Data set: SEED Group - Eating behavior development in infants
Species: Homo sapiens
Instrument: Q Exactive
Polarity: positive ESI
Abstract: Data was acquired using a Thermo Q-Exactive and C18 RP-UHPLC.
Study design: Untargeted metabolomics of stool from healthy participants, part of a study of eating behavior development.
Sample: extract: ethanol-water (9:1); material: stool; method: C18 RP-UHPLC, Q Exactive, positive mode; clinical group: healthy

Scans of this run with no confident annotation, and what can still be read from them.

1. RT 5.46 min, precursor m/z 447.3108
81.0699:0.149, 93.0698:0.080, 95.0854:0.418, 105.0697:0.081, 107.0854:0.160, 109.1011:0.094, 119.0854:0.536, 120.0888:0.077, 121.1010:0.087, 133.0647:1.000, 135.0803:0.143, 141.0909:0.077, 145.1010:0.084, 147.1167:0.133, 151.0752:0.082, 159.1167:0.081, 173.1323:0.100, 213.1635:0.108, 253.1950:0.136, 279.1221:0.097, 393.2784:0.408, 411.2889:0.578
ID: Best ion formula, uncertain: C27H43O5+.
Peak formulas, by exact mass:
  81.0699 C6H9+
  93.0698 C7H9+
  95.0854 C7H11+
  105.0697 C8H9+
  107.0854 C8H11+
  109.1011 C8H13+
  119.0854 C9H11+
  121.1010 C9H13+
  133.0647 C9H9O+
  135.0803 C9H11O+
  141.0909 C8H13O2+
  145.1010 C11H13+
  147.1167 C11H15+
  151.0752 C9H11O2+
  159.1167 C12H15+
  173.1323 C13H17+
  213.1635 C16H21+
  253.1950 C19H25+
  279.1221 C15H19O5+
  393.2784 C27H37O2+ (loss of 3 H2O)
  411.2889 C27H39O3+ (loss of 2 H2O)

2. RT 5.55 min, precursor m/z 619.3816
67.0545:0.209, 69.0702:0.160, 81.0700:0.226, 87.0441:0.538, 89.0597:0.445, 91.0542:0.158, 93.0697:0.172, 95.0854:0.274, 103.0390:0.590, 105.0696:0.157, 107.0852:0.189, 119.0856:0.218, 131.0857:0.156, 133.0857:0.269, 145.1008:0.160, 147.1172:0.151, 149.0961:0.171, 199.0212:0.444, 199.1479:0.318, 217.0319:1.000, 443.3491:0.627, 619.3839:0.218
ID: Likely formula C33H56O9 ([M+Na]+, ion C33H56NaO9+).
Peak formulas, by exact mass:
  67.0545 C5H7+
  69.0702 C5H9+
  81.0700 C6H9+
  87.0441 C4H7O2+
  91.0542 C7H7+
  93.0697 C7H9+
  95.0854 C7H11+
  103.0390 C4H7O3+
  105.0696 C8H9+
  107.0852 C8H11+
  119.0856 C9H11+
  131.0857 C10H11+
  145.1008 C11H13+
  147.1172 C11H15+
  149.0961 C10H13O+
  199.0212 C6H8NaO6+
  199.1479 C15H19+
  217.0319 C6H10NaO7+
  443.3491 C27H48NaO3+
  619.3839 precursor

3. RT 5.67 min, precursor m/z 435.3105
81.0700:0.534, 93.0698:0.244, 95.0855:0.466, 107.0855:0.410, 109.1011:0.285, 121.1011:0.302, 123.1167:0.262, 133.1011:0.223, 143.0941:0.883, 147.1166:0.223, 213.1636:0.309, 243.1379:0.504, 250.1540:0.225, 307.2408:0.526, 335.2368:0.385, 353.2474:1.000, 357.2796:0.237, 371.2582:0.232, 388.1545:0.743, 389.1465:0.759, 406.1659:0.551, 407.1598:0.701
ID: Small ions: 147.1166 C11H15+, 133.1011 C10H13+, 123.1167 C9H15+, 121.1011 C9H13+, 109.1011 C8H13+, 107.0855 C8H11+, 95.0855 C7H11+, 93.0698 C7H9+, 81.0700 C6H9+.

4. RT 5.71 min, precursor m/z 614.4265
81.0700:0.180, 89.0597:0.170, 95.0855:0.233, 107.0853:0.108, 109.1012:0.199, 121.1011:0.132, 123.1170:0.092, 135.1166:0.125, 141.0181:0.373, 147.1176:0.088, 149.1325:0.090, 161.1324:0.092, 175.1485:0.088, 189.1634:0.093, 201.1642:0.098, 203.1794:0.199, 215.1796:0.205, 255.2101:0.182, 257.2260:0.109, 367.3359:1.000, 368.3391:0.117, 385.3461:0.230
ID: Likely formula C33H56O9 ([M+NH4]+, ion C33H60NO9+).
Peak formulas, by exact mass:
  81.0700 C6H9+
  95.0855 C7H11+
  107.0853 C8H11+
  109.1012 C8H13+
  121.1011 C9H13+
  123.1170 C9H15+
  135.1166 C10H15+
  141.0181 C6H5O4+
  147.1176 C11H15+
  149.1325 C11H17+
  161.1324 C12H17+
  175.1485 C13H19+
  189.1634 C14H21+
  201.1642 C15H21+
  203.1794 C15H23+
  215.1796 C16H23+
  255.2101 C19H27+
  257.2260 C19H29+
  385.3461 C27H45O+

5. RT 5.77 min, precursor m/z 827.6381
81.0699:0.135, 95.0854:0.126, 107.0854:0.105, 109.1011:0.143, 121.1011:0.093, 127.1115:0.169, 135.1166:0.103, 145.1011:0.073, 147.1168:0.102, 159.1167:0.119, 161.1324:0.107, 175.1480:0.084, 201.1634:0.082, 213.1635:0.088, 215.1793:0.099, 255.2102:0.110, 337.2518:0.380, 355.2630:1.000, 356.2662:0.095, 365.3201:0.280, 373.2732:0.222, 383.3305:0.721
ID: Small ions: 161.1324 C12H17+, 159.1167 C12H15+, 147.1168 C11H15+, 145.1011 C11H13+, 135.1166 C10H15+, 127.1115 C8H15O+, 121.1011 C9H13+, 109.1011 C8H13+, 107.0854 C8H11+, 95.0854 C7H11+, 81.0699 C6H9+.

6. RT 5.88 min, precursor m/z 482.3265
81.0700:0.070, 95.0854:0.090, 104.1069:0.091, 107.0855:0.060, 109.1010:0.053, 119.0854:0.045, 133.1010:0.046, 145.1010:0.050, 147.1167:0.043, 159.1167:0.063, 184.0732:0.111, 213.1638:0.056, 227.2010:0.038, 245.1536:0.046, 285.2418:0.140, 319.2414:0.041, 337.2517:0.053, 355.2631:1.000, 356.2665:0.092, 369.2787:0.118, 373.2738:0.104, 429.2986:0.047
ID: Candidate ion formulas, none certain: C30H44NO4+, score 0.81. The first would be C30H43NO4 as [M+H]+. If C30H44NO4+: peaks explained: 429.2986 C27H41O4+, 373.2738 C24H37O3+, 369.2787 C25H37O2+, 355.2631 C24H35O2+, 337.2517 C24H33O+, 319.2414 C24H31+, 285.2418 C17H33O3+, 245.1536 C16H21O2+, 213.1638 C16H21+, 159.1167 C12H15+, 147.1167 C11H15+, 145.1010 C11H13+, 133.1010 C10H13+, 119.0854 C9H11+, 109.1010 C8H13+, 107.0855 C8H11+, 104.1069 C5H14NO+, 95.0854 C7H11+, 81.0700 C6H9+.

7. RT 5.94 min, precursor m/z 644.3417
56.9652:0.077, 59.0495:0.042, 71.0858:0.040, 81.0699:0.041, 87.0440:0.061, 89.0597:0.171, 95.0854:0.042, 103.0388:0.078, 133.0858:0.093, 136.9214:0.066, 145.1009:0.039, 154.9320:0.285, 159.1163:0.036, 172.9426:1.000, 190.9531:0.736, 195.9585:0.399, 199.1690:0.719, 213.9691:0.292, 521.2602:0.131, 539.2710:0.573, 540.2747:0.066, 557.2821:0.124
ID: Small ions: 133.0858 C6H13O3+, 103.0388 C4H7O3+, 89.0597 C4H9O2+, 87.0440 C4H7O2+. Often a marker: 89.0597 (polyethylene glycol unit); isomers are possible.

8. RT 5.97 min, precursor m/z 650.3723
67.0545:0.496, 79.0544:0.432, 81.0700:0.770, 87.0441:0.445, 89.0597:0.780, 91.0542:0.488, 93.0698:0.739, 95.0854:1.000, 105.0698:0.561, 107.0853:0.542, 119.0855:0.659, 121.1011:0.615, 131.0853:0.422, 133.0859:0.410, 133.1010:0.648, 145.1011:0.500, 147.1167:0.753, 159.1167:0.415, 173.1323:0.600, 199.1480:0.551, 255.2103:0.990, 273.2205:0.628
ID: Best ion formula, uncertain: C31H56NO13+.
Peak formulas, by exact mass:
  67.0545 C5H7+
  79.0544 C6H7+
  81.0700 C6H9+
  87.0441 C4H7O2+
  89.0597 C4H9O2+
  91.0542 C7H7+
  93.0698 C7H9+
  95.0854 C7H11+
  105.0698 C8H9+
  107.0853 C8H11+
  119.0855 C9H11+
  121.1011 C9H13+
  131.0853 C10H11+
  133.0859 C6H13O3+
  133.1010 C10H13+
  145.1011 C11H13+
  147.1167 C11H15+
  159.1167 C12H15+
  173.1323 C13H17+
  199.1480 C15H19+
  255.2103 C19H27+
  273.2205 C19H29O+

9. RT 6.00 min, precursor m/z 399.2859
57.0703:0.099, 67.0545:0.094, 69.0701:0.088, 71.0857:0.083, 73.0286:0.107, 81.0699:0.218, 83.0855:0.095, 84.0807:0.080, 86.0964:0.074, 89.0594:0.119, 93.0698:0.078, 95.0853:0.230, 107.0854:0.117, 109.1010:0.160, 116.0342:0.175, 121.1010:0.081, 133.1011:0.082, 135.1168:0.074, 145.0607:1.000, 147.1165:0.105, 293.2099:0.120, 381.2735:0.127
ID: Best ion formula, uncertain: C21H39N2O5+. This ion alone may not settle the call.
Peak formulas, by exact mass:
  57.0703 C4H9+
  67.0545 C5H7+
  69.0701 C5H9+
  71.0857 C5H11+
  73.0286 C3H5O2+
  81.0699 C6H9+
  83.0855 C6H11+
  84.0807 C5H10N+
  86.0964 C5H12N+
  93.0698 C7H9+
  95.0853 C7H11+
  107.0854 C8H11+
  109.1010 C8H13+
  116.0342 C4H6NO3+
  121.1010 C9H13+
  133.1011 C10H13+
  135.1168 C10H15+
  145.0607 C5H9N2O3+
  147.1165 C11H15+
  293.2099 C18H29O3+
  381.2735 C21H37N2O4+ (loss of H2O)

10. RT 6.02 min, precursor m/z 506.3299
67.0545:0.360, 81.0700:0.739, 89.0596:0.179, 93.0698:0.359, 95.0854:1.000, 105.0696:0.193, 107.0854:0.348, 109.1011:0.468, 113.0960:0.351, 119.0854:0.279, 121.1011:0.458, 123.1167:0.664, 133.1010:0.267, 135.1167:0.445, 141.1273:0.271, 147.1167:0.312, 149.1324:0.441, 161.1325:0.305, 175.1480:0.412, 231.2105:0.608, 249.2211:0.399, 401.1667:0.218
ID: Candidate ion formulas, none certain: C29H48NO4S+, score 0.35. Small ions: 161.1325 C12H17+, 149.1324 C11H17+, 147.1167 C11H15+, 141.1273 C9H17O+, 135.1167 C10H15+, 133.1010 C10H13+, 123.1167 C9H15+, 121.1011 C9H13+, 119.0854 C9H11+, 113.0960 C7H13O+, 109.1011 C8H13+, 107.0854 C8H11+, 105.0696 C8H9+, 95.0854 C7H11+, 93.0698 C7H9+, 89.0596 C4H9O2+, 81.0700 C6H9+, 67.0545 C5H7+. Often a marker: 89.0596 (polyethylene glycol unit); isomers are possible.

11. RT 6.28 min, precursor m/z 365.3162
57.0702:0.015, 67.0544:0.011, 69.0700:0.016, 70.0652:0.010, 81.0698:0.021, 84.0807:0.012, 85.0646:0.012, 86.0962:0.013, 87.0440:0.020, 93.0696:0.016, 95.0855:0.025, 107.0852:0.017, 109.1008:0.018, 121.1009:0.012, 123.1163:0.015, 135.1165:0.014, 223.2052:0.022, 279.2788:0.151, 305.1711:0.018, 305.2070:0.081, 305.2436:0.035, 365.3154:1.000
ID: Best ion formula, uncertain: C22H41N2O2+.
Peak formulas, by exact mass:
  57.0702 C4H9+
  67.0544 C5H7+
  69.0700 C5H9+
  70.0652 C4H8N+
  81.0698 C6H9+
  84.0807 C5H10N+
  85.0646 C5H9O+
  86.0962 C5H12N+
  87.0440 C4H7O2+
  93.0696 C7H9+
  95.0855 C7H11+
  107.0852 C8H11+
  109.1008 C8H13+
  121.1009 C9H13+
  123.1163 C9H15+
  135.1165 C10H15+
  223.2052 C15H27O+
  279.2788 C18H35N2+ (loss of C4H6O2)
  365.3154 precursor
Structure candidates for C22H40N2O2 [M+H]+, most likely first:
  0.20 CC1(C)CC2(CC(C)(C)N1)OC1(CCCCCCCCCCC1)NC2=O
  0.80 none of these

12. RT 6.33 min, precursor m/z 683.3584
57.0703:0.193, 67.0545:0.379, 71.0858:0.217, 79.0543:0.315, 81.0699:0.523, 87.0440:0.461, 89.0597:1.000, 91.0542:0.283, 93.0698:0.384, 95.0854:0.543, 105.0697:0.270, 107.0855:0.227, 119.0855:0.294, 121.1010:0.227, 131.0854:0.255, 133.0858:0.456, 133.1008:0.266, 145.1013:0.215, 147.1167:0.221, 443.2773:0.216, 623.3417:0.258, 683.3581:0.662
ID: Candidate ion formulas, none certain: C33H56NaO13+, score 0.15. Small ions: 147.1167 C11H15+, 145.1013 C11H13+, 133.1008 C10H13+, 133.0858 C6H13O3+, 131.0854 C10H11+, 121.1010 C9H13+, 119.0855 C9H11+, 107.0855 C8H11+, 105.0697 C8H9+, 95.0854 C7H11+, 93.0698 C7H9+, 91.0542 C7H7+, 89.0597 C4H9O2+, 87.0440 C4H7O2+, 81.0699 C6H9+, 79.0543 C6H7+, 71.0858 C5H11+, 67.0545 C5H7+, 57.0703 C4H9+. Often a marker: 133.0858 (polyethylene glycol unit), 91.0542 (benzyl or tropylium), 89.0597 (polyethylene glycol unit); isomers are possible.

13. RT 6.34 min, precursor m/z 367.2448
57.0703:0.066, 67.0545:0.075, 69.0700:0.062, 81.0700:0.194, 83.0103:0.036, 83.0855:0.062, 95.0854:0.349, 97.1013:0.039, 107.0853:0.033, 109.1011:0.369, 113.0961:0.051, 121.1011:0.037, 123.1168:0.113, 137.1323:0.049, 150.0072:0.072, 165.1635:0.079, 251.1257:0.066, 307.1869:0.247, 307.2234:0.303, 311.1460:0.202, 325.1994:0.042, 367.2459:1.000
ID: Neutral losses: C2H4O2 to 307.2234. Small ions: 165.1635 C12H21+, 137.1323 C10H17+, 123.1168 C9H15+, 121.1011 C9H13+, 113.0961 C7H13O+, 109.1011 C8H13+, 107.0853 C8H11+, 97.1013 C7H13+, 95.0854 C7H11+, 83.0855 C6H11+, 81.0700 C6H9+, 69.0700 C5H9+, 67.0545 C5H7+, 57.0703 C4H9+.

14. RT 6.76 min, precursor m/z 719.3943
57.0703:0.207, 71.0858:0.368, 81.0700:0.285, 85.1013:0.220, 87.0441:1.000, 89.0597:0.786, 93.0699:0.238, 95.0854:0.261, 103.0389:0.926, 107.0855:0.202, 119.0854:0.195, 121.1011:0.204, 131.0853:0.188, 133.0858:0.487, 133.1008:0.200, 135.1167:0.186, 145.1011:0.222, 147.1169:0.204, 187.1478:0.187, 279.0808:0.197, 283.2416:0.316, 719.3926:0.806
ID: Small ions: 147.1169 C11H15+, 145.1011 C11H13+, 135.1167 C10H15+, 133.1008 C10H13+, 133.0858 C6H13O3+, 131.0853 C10H11+, 121.1011 C9H13+, 119.0854 C9H11+, 107.0855 C8H11+, 103.0389 C4H7O3+, 95.0854 C7H11+, 93.0699 C7H9+, 89.0597 C4H9O2+, 87.0441 C4H7O2+, 85.1013 C6H13+, 81.0700 C6H9+, 71.0858 C5H11+, 57.0703 C4H9+. Often a marker: 133.0858 (polyethylene glycol unit), 89.0597 (polyethylene glycol unit); isomers are possible.

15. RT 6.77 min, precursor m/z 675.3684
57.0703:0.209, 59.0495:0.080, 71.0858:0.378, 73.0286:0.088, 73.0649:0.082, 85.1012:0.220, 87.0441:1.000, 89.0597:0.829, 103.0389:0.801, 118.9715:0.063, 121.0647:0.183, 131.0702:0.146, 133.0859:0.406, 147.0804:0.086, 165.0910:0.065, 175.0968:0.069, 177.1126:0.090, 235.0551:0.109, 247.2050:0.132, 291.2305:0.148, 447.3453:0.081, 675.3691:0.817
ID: Candidate ion formulas, none certain: C32H55N2O13+, score 0.17. Small ions: 133.0859 C6H13O3+, 131.0702 C6H11O3+, 121.0647 C8H9O+, 103.0389 C4H7O3+, 89.0597 C4H9O2+, 87.0441 C4H7O2+, 85.1012 C6H13+, 73.0649 C4H9O+, 73.0286 C3H5O2+, 71.0858 C5H11+, 59.0495 C3H7O+, 57.0703 C4H9+. Often a marker: 133.0859 (polyethylene glycol unit), 89.0597 (polyethylene glycol unit); isomers are possible.

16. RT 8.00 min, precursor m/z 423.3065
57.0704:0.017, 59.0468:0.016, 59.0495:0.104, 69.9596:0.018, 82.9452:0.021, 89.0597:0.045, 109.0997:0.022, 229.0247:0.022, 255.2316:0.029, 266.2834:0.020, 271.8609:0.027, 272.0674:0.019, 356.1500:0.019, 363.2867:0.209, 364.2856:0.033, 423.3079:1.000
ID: Candidate ion formulas, none certain: C20H43N2O7+, score 0.11. Neutral losses: C2H4O2 to 363.2867. Small ions: 89.0597 C4H9O2+, 59.0495 C3H7O+, 57.0704 C4H9+. Often a marker: 89.0597 (polyethylene glycol unit); isomers are possible.

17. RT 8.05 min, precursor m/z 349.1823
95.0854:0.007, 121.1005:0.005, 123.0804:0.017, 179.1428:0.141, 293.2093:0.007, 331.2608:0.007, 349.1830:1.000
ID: [M+Na]+ of C14H30O8, probably heptaethylene glycol, OCCOCCOCCOCCOCCOCCOCCO. Likely class: Organooxygen compounds. This ion alone may not settle the call.
Peak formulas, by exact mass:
  95.0854 C7H11+
  123.0804 C8H11O+
  179.1428 C12H19O+
  349.1830 precursor

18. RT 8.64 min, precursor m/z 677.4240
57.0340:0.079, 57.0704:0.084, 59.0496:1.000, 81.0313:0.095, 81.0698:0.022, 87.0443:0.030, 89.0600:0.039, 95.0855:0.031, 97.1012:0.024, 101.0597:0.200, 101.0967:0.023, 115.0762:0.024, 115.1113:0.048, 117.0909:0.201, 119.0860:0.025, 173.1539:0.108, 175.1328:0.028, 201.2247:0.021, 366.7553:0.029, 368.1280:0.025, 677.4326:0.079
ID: Candidate ion formulas, none certain: C38H61O10+, score 0.55; C36H62NaO10+, score 0.12. The first would be C38H60O10 as [M+H]+. If C38H61O10+: assigned ions: 173.1539 C10H21O2+, 117.0909 C6H13O2+, 115.1113 C7H15O+, 101.0597 C5H9O2+, 59.0496 C3H7O+, 57.0704 C4H9+, 57.0340 C3H5O+.

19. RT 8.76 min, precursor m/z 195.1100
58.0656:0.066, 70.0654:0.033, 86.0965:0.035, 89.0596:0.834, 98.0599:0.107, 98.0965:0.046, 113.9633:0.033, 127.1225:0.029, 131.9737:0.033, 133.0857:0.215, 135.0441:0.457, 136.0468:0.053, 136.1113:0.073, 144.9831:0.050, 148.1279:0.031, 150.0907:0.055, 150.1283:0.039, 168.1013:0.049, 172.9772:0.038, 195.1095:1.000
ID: Small ions: 136.1113 C9H14N+, 133.0857 C6H13O3+, 98.0965 C6H12N+, 98.0599 C5H8NO+, 89.0596 C4H9O2+, 58.0656 C3H8N+. Often a marker: 133.0857 (polyethylene glycol unit), 89.0596 (polyethylene glycol unit); isomers are possible.
